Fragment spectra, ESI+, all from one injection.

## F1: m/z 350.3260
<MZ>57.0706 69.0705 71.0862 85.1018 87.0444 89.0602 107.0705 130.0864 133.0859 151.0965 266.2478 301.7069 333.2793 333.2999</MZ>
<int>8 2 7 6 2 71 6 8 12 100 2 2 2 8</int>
<ion>"C4H9+" "" "C5H11+" "C6H13+" "" "" "C4H11O3+" "" "" "C6H15O4+" "" "" "" "C19H41O4+"</ion>
What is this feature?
[M+NH4]+ of C19H40O4; a weak lead is 2-[2-(2-tridecoxyethoxy)ethoxy]ethanol, CCCCCCCCCCCCCOCCOCCOCCO or something close to it. Estimated probability 0.57. Eluted at 667 s.
Candidates for C19H40O4 [M+NH4]+, with the chance of each: 57% 2-[2-(2-tridecoxyethoxy)ethoxy]ethanol, CCCCCCCCCCCCCOCCOCCOCCO; 7% 2-[2-[2-(11-methyldodecoxy)ethoxy]ethoxy]ethanol, CC(C)CCCCCCCCCCOCCOCCOCCO; 36% other

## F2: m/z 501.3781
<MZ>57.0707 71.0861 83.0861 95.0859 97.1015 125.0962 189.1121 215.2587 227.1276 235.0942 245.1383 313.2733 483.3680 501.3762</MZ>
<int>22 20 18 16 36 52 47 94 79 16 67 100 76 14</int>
<ion>"C4H9+" "C5H11+" "C6H11+" "C7H11+" "C7H13+" "C8H13O+" "C9H17O4+" "" "C12H19O4+" "" "C12H21O5+" "C19H37O3+" "C28H51O6+" "C28H53O7+ (precursor)"</ion>
Annotation?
Ion formula probably C28H53O7+. Eluted at 669 s.

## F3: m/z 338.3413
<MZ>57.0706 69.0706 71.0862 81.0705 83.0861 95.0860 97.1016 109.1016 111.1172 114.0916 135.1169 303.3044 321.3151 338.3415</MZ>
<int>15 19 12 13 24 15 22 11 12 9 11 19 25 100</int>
<ion>"C4H9+" "C5H9+" "C5H11+" "C6H9+" "C6H11+" "C7H11+" "C7H13+" "C8H13+" "C8H15+" "C6H12NO+" "C10H15+" "C22H39+" "C22H41O+" "C22H44NO+ (precursor)"</ion>
Which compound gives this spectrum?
C22H44NO+; most likely C22H43NO as [M+H]+. No structure assigned. Estimated probability 0.95. Eluted at 671 s.

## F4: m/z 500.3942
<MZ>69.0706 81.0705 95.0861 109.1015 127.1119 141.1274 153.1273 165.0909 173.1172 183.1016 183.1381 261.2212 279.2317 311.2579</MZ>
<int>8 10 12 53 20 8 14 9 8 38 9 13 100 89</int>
<ion>"C5H9+" "C6H9+" "C7H11+" "C8H13+" "C8H15O+" "C9H17O+" "C10H17O+" "C10H13O2+" "C9H17O3+" "C10H15O3+" "C11H19O2+" "C18H29O+" "C18H31O2+" "C19H35O3+"</ion>
What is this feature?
C28H54NO6+; most likely C28H50O6 as [M+NH4]+. No structure assigned. Estimated probability 0.90. Eluted at 673 s.

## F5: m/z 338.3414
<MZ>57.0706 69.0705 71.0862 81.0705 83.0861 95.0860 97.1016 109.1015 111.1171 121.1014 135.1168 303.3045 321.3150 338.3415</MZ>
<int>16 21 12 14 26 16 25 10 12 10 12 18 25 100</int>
<ion>"C4H9+" "C5H9+" "C5H11+" "C6H9+" "C6H11+" "C7H11+" "C7H13+" "C8H13+" "C8H15+" "C9H13+" "C10H15+" "C22H39+" "C22H41O+" "C22H44NO+ (precursor)"</ion>
What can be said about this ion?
C22H44NO+; most likely C22H43NO as [M+H]+. No structure assigned. Estimated probability 0.96. Eluted at 676 s.

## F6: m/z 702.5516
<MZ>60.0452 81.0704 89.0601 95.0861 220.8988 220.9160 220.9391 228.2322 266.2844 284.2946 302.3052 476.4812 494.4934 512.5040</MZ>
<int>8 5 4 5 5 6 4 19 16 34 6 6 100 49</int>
<ion>"C2H6NO+" "C6H9+" "" "C7H11+" "" "" "" "C14H30NO+" "C18H36N+" "C18H38NO+" "C18H40NO2+" "" "C32H64NO2+" "C32H66NO3+"</ion>
Which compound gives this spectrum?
C39H76NO9+; most likely C39H75NO9 as [M+H]+. No structure assigned. Estimated probability 0.84. Eluted at 678 s.

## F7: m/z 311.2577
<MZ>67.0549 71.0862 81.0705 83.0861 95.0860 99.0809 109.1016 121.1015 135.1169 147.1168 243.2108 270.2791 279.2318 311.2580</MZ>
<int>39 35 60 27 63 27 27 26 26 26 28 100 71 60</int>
<ion>"C5H7+" "C5H11+" "C6H9+" "C6H11+" "C7H11+" "C6H11O+" "C8H13+" "C9H13+" "C10H15+" "C11H15+" "C18H27+" "" "C18H31O2+" "C19H35O3+ (precursor)"</ion>
Identity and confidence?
The ion is C19H35O3+. Estimated probability 1.00. Eluted at 679 s.

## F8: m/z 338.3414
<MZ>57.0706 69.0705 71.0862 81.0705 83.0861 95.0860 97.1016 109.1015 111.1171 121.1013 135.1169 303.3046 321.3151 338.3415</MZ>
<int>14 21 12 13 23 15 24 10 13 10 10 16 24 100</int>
<ion>"C4H9+" "C5H9+" "C5H11+" "C6H9+" "C6H11+" "C7H11+" "C7H13+" "C8H13+" "C8H15+" "C9H13+" "C10H15+" "C22H39+" "C22H41O+" "C22H44NO+ (precursor)"</ion>
Identity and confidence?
Tentatively the lipid FA 22:1 amide (C22H43NO, [M+H]+). Estimated probability 0.58. Eluted at 682 s.

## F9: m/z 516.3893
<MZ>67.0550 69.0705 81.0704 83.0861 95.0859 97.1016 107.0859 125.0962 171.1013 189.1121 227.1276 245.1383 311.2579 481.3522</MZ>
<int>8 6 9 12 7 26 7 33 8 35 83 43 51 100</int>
<ion>"C5H7+" "C5H9+" "C6H9+" "C6H11+" "C7H11+" "C7H13+" "C8H11+" "C8H13O+" "C9H15O3+" "C9H17O4+" "C12H19O4+" "C12H21O5+" "C19H35O3+" "C28H49O6+"</ion>
What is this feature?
Ion formula probably C28H54NO7+. Eluted at 686 s.

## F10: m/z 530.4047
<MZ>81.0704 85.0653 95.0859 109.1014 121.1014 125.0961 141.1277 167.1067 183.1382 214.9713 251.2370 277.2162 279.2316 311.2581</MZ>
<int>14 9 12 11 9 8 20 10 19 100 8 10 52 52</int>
<ion>"C6H9+" "C5H9O+" "C7H11+" "C8H13+" "C9H13+" "C8H13O+" "C9H17O+" "C10H15O2+" "C11H19O2+" "" "C17H31O+" "C18H29O2+" "C18H31O2+" "C19H35O3+"</ion>
What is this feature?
C29H56NO7+; most likely C29H52O7 as [M+NH4]+. No structure assigned. Estimated probability 0.93. Eluted at 687 s.

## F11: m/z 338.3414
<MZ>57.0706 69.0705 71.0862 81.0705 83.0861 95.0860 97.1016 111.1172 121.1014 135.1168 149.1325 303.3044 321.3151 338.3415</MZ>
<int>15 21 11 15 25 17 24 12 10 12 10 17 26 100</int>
<ion>"C4H9+" "C5H9+" "C5H11+" "C6H9+" "C6H11+" "C7H11+" "C7H13+" "C8H15+" "C9H13+" "C10H15+" "C11H17+" "C22H39+" "C22H41O+" "C22H44NO+ (precursor)"</ion>
Annotation?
C22H44NO+; most likely C22H43NO as [M+H]+. No structure assigned. Class: Fatty Acyls. Estimated probability 0.95. Eluted at 688 s.

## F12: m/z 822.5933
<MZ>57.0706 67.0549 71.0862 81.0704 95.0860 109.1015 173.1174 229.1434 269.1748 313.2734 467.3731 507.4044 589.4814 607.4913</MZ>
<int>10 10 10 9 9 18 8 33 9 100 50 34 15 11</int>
<ion>"C4H9+" "C5H7+" "C5H11+" "C6H9+" "C7H11+" "C8H13+" "C9H17O3+" "C12H21O4+" "C15H25O4+" "C19H37O3+" "C28H51O5+" "" "" ""</ion>
What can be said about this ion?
C43H84NO13+; most likely C43H80O13 as [M+NH4]+. No structure assigned. Estimated probability 0.77. Eluted at 688 s.

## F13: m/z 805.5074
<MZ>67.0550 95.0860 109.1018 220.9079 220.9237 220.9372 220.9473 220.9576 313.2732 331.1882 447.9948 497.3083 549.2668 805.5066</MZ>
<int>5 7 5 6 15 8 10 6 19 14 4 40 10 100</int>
<ion>"C5H7+" "C7H11+" "C8H13+" "" "" "" "" "" "" "C18H28NaO4+" "" "C25H46NaO8+" "C27H42NaO10+" "C43H74NaO12+ (precursor)"</ion>
What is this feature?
C43H74NaO12+; most likely C43H74O12 as [M+Na]+. No structure assigned. This scan alone may not settle the call. Estimated probability 0.80. Eluted at 688 s.

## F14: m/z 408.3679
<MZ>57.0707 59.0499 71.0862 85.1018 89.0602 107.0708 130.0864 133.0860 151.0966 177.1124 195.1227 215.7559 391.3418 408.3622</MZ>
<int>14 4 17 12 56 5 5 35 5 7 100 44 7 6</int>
<ion>"C4H9+" "C3H7O+" "C5H11+" "C6H13+" "" "C4H11O3+" "" "" "C6H15O4+" "" "C8H19O5+" "" "C22H47O5+" ""</ion>
Identity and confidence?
C22H50NO5+; most likely C22H46O5 as [M+NH4]+. No structure assigned. Estimated probability 0.83. Eluted at 689 s.
Candidates for C22H46O5 [M+NH4]+, with the chance of each: 12% 2-[2-[2-(2-tetradecoxyethoxy)ethoxy]ethoxy]ethanol, CCCCCCCCCCCCCCOCCOCCOCCOCCO; 3% CCCCCCCCCCCCC(C)OCCOCCOCCOCCO (in silico); 85% other

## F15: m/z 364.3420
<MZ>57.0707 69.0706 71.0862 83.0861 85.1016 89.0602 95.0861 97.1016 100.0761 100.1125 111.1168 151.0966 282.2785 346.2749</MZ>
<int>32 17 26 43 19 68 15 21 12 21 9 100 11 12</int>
<ion>"C4H9+" "C5H9+" "C5H11+" "C6H11+" "C6H13+" "" "C7H11+" "C7H13+" "" "" "C8H15+" "C6H15O4+" "" ""</ion>
What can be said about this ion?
Ion formula probably C20H46NO4+. Estimated probability 0.83. Eluted at 691 s.

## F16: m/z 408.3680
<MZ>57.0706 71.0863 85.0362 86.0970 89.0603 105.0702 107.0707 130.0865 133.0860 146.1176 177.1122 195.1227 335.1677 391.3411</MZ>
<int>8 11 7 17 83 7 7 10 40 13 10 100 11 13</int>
<ion>"C4H9+" "C5H11+" "" "" "" "C8H9+" "C4H11O3+" "" "" "" "" "C8H19O5+" "" ""</ion>
What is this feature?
C22H50NO5+; most likely C22H46O5 as [M+NH4]+. No structure assigned. Estimated probability 0.80. Eluted at 695 s.
Candidates for C22H46O5 [M+NH4]+, with the chance of each: 30% 2-[2-[2-(2-tetradecoxyethoxy)ethoxy]ethoxy]ethanol, CCCCCCCCCCCCCCOCCOCCOCCOCCO; 3% CCCCCCCCCCCCC(C)OCCOCCOCCOCCO (in silico); 67% other

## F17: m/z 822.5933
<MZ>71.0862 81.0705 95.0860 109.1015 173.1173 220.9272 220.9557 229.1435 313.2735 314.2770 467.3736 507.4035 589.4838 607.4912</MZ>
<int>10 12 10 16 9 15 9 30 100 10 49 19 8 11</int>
<ion>"C5H11+" "C6H9+" "C7H11+" "C8H13+" "C9H17O3+" "" "" "C12H21O4+" "C19H37O3+" "" "C28H51O5+" "" "" ""</ion>
Which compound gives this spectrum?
C43H84NO13+; most likely C43H80O13 as [M+NH4]+. No structure assigned. Estimated probability 0.75. Eluted at 696 s.

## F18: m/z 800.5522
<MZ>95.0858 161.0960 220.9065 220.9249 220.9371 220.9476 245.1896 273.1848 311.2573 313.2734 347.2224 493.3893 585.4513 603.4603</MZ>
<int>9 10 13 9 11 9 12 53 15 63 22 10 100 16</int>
<ion>"C7H11+" "C11H13O+" "" "" "" "" "C17H25O+" "C18H25O2+" "" "C19H37O3+" "C21H31O4+" "C30H53O5+" "" ""</ion>
What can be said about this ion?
C43H78NO12+; most likely C43H74O12 as [M+NH4]+. No structure assigned. Another ion of the same compound would help confirm this. Estimated probability 0.72. Eluted at 697 s.

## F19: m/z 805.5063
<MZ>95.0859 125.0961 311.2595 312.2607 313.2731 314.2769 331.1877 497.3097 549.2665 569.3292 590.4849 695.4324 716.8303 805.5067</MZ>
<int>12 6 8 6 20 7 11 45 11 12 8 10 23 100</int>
<ion>"C7H11+" "C8H13O+" "C19H35O3+" "" "" "" "C18H28NaO4+" "C25H46NaO8+" "C27H42NaO10+" "C28H50NaO10+" "" "" "" "C43H74NaO12+ (precursor)"</ion>
What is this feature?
C43H74NaO12+; most likely C43H74O12 as [M+Na]+. No structure assigned. This scan alone may not settle the call. Estimated probability 0.84. Eluted at 698 s.

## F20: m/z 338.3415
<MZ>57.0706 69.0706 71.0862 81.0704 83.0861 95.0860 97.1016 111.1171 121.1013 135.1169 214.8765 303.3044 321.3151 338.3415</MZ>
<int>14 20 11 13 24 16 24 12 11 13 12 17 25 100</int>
<ion>"C4H9+" "C5H9+" "C5H11+" "C6H9+" "C6H11+" "C7H11+" "C7H13+" "C8H15+" "C9H13+" "C10H15+" "" "C22H39+" "C22H41O+" "C22H44NO+ (precursor)"</ion>
What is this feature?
C22H44NO+; most likely C22H43NO as [M+H]+. No structure assigned. Class: Fatty Acyls. Estimated probability 0.95. Eluted at 700 s.

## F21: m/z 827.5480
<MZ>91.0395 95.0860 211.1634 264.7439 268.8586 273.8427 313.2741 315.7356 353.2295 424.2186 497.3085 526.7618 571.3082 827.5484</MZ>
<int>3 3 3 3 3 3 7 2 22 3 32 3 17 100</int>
<ion>"C3H7O3+" "C7H11+" "" "" "" "" "C19H37O3+" "" "C18H34NaO5+" "" "C25H46NaO8+" "" "C27H48NaO11+" "C43H80NaO13+ (precursor)"</ion>
What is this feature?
C43H80NaO13+; most likely C43H80O13 as [M+Na]+. No structure assigned. Another ion of the same compound would help confirm this. Estimated probability 0.71. Eluted at 709 s.

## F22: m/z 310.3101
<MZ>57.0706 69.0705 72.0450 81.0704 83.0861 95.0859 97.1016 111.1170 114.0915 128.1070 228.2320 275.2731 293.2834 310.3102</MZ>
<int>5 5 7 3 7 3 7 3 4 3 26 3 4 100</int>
<ion>"C4H9+" "C5H9+" "C3H6NO+" "C6H9+" "C6H11+" "C7H11+" "C7H13+" "C8H15+" "C6H12NO+" "C7H14NO+" "C14H30NO+" "C20H35+" "" "C20H40NO+ (precursor)"</ion>
Annotation?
Tentatively the lipid FA 20:1 amide (C20H39NO, [M+H]+). Estimated probability 0.51. Eluted at 709 s.

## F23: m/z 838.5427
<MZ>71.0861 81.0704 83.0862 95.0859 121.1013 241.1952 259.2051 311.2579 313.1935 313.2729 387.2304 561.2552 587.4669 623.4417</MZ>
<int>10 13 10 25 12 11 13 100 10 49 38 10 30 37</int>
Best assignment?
Fragments with one fitting formula: 121.1013 C9H13+, 95.0859 C7H11+, 81.0704 C6H9+, 71.0861 C5H11+. Eluted at 711 s.

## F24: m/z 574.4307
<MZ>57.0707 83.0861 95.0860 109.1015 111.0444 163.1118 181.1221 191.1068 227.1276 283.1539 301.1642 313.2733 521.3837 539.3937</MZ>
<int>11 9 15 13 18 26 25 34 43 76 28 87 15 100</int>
<ion>"C4H9+" "C6H11+" "C7H11+" "C8H13+" "C6H7O2+" "C11H15O+" "C11H17O2+" "C12H15O2+" "C12H19O4+" "C15H23O5+" "C15H25O6+" "C19H37O3+" "C31H53O6+" "C31H55O7+"</ion>
What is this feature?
Ion formula probably C31H60NO8+. Eluted at 711 s.

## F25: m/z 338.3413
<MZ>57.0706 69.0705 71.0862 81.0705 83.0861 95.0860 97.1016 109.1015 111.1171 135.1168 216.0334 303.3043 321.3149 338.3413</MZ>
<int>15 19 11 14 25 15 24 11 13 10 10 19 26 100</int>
<ion>"C4H9+" "C5H9+" "C5H11+" "C6H9+" "C6H11+" "C7H11+" "C7H13+" "C8H13+" "C8H15+" "C10H15+" "" "C22H39+" "C22H41O+" "C22H44NO+ (precursor)"</ion>
What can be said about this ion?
C22H44NO+; most likely C22H43NO as [M+H]+. No structure assigned. Estimated probability 0.95. Eluted at 712 s.

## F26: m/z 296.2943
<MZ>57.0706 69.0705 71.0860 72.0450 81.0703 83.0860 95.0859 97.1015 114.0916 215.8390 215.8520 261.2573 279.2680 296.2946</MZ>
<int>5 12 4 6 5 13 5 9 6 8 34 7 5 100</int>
<ion>"C4H9+" "C5H9+" "C5H11+" "C3H6NO+" "C6H9+" "C6H11+" "C7H11+" "C7H13+" "C6H12NO+" "" "" "C19H33+" "C19H35O+" "C19H38NO+ (precursor)"</ion>
Annotation?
The ion is C19H38NO+. Estimated probability 0.98. Eluted at 713 s.

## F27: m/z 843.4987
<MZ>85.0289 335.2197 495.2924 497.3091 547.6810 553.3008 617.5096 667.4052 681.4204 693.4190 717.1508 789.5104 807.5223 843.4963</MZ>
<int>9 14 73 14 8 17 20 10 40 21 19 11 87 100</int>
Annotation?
Fragments with one fitting formula: 85.0289 C4H5O2+. Eluted at 715 s.

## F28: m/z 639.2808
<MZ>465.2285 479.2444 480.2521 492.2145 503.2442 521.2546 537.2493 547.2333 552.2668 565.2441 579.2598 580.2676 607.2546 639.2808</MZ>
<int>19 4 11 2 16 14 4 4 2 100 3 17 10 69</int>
<ion>"" "" "" "" "" "" "C32H33N4O4+" "C33H31N4O4+" "" "C33H33N4O5+" "" "C34H36N4O5+•" "C35H35N4O6+" "C36H39N4O7+ (precursor)"</ion>
What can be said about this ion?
Ion formula probably C36H39N4O7+. Estimated probability 0.61. Eluted at 721 s.

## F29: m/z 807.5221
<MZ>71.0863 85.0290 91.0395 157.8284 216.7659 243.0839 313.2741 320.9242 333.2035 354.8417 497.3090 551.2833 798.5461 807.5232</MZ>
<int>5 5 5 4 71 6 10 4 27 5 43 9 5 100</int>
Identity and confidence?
Fragments with one fitting formula: 91.0395 C3H7O3+, 85.0290 C4H5O2+. Eluted at 721 s.

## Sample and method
Source given for the study: environmental samples
Study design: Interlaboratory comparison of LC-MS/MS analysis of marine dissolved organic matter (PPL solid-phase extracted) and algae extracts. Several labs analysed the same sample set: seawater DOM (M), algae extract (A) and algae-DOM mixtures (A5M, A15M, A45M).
Extract: PPL solid-phase extraction
Method: laboratory 8
Material: algae extract
Title: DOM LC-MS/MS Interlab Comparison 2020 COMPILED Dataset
